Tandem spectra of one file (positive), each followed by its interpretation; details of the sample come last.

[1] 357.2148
VS (over 50%):
244.1306
S (20 to 50%):
357.2151 [precursor], 147.0771 [C5H11N2O3+]
M (5 to 20%):
211.1452 [C11H19N2O2+], 130.0500 [C5H8NO3+], 86.0964 [C5H12N+], 183.1502 [C10H19N2O+], 245.1345, 129.1031 [C6H13N2O+]
W (up to 5%):
84.0805 [C5H10N+], 213.1609, 227.1051, 185.1669, 84.0435, 130.0877, 209.0983, 101.0715, 141.0999
Call: Tentatively Ile-Pro-Gln, CCC(C)C(N)C(=O)N1CCCC1C(=O)NC(CCC(N)=O)C(=O)O or a related isomer (C16H28N4O5, [M+H]+). Estimated probability 0.50. Eluted at 0.7 min.
Ranked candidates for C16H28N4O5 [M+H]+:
  0.12 Ile-Pro-Gln, CCC(C)C(N)C(=O)N1CCCC1C(=O)NC(CCC(N)=O)C(=O)O
  0.12 Leu-Pro-Gln, CC(C)CC(N)C(=O)N1CCCC1C(=O)NC(CCC(N)=O)C(=O)O
  0.76 other

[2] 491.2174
VS (over 50%):
360.6871
S (20 to 50%):
229.1549 [C11H21N2O3+], 361.1888
M (5 to 20%):
182.0446 [C8H8NO4+], 116.0703 [C5H10NO2+], 129.1019 [C6H13N2O+], 361.6909, 110.0713 [C5H8N3+], 263.0696, 261.1259, 230.1582, 86.0959 [C5H12N+]
W (up to 5%):
244.1296 [C10H18N3O4+], 246.0429, 84.0804, 171.0764, 181.0612, 488.2502
Call: C20H35N4O8S+; most likely C20H34N4O8S as [M+H]+. No structure assigned. Estimated probability 0.82. Eluted at 1.4 min.

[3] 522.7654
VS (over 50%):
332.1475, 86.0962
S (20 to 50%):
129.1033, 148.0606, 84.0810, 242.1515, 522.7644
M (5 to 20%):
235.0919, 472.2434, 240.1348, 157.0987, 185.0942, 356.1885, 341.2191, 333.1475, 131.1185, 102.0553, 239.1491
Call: Small ions: 131.1185 C6H15N2O+, 129.1033 C6H13N2O+, 102.0553 C4H8NO2+, 86.0962 C5H12N+, 84.0810 C5H10N+. No confident formula. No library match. Eluted at 1.8 min.

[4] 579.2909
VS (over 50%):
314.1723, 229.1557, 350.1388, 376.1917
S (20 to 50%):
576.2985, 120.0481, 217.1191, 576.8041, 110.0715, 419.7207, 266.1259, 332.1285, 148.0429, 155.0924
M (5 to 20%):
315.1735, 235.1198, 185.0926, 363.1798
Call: C24H44N5O9S+; most likely C24H43N5O9S as [M+H]+. No structure assigned. The selected precursor is its M+1 isotope peak. Estimated probability 0.71. Eluted at 2.1 min.

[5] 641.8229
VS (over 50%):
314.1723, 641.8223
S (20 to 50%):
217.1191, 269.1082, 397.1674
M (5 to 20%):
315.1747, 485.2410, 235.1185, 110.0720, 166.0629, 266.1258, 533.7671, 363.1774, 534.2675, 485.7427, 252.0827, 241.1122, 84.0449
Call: Small ions: 84.0449 C4H6NO+. No confident formula. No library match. Eluted at 2.3 min.

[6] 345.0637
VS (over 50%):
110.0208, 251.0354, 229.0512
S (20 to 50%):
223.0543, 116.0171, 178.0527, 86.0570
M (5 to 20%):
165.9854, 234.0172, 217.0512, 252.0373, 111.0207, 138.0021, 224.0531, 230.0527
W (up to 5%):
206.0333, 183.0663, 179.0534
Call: Ranked ion formulas (unconfirmed): C13H12F3N4O2S+ 0.08. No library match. Eluted at 2.6 min.

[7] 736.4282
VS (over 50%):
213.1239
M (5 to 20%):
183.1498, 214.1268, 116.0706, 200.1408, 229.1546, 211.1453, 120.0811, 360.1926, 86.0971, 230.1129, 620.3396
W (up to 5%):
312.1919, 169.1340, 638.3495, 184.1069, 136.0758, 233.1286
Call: Small ions: 120.0811 C8H10N+, 116.0706 C5H10NO2+, 86.0971 C5H12N+. No confident formula. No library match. Eluted at 2.8 min.

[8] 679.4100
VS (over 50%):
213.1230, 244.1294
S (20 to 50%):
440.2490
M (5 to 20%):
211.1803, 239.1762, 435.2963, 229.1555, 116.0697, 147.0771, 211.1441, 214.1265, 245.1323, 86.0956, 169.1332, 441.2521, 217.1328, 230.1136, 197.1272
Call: Small ions: 116.0697 C5H10NO2+, 86.0956 C5H12N+. No confident formula. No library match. Eluted at 2.8 min.

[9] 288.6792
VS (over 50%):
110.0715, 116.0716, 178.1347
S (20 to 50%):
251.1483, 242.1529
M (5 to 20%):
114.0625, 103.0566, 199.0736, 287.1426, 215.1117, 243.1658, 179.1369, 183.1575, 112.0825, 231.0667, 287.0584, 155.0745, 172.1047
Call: No confident formula. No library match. Eluted at 3.7 min.

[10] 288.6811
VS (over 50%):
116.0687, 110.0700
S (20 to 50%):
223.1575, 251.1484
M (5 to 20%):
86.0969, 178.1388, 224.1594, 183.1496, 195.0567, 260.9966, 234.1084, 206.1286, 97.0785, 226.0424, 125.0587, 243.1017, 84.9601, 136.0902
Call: Small ions: 86.0969 C5H12N+. No confident formula. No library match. Eluted at 4.1 min.

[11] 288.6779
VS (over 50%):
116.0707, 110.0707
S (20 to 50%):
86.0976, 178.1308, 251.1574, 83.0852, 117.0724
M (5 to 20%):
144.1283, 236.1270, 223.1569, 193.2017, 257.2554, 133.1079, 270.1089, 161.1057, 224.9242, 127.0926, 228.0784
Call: Small ions: 83.0852 C6H11+. No confident formula. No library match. Eluted at 4.6 min.

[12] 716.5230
VS (over 50%):
575.5104, 577.5162 [C37H69O4+]
S (20 to 50%):
576.5057, 578.5269, 95.0849 [C7H11+]
M (5 to 20%):
308.2998, 549.4904 [C35H65O4+], 135.1154, 109.1033, 578.4615, 93.0710, 577.4348, 550.4969, 713.5027, 84.0855, 111.1132, 579.5270
W (up to 5%):
81.0707 [C6H9+]
Call: The ion is C39H75NO8P+. Class: Glycerophospholipids. This scan alone may not settle the call. Estimated probability 0.95. Eluted at 7.1 min.

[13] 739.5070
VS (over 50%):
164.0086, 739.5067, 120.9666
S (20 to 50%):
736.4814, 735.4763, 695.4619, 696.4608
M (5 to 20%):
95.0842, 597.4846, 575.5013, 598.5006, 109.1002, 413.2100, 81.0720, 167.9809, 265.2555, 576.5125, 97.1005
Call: Ion formula probably C39H74NNaO8P+. The selected precursor is its M+1 isotope peak. Estimated probability 0.54. Eluted at 9.7 min.

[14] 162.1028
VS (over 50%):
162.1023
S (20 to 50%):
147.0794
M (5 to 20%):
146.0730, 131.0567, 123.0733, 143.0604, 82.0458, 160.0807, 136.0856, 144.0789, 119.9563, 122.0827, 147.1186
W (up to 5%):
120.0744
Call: Ion formula probably C9H12N3+. Eluted at 10.0 min.

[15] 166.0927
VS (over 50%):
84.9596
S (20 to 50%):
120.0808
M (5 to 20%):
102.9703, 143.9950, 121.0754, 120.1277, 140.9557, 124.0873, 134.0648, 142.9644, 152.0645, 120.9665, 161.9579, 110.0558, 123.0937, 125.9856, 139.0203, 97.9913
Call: No confident formula. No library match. Eluted at 12.9 min.

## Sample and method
Organism or sample type: Escherichia coli
Mass spectrometer: maXis 4G
Preparation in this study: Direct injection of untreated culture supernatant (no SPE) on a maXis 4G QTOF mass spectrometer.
Sample metadata: material: culture supernatant; setting: American Gut bloom isolates; extract: untreated, no SPE; method: direct injection, maXis 4G
Data set: AMG Bloom Attack untreated supernatant
Repository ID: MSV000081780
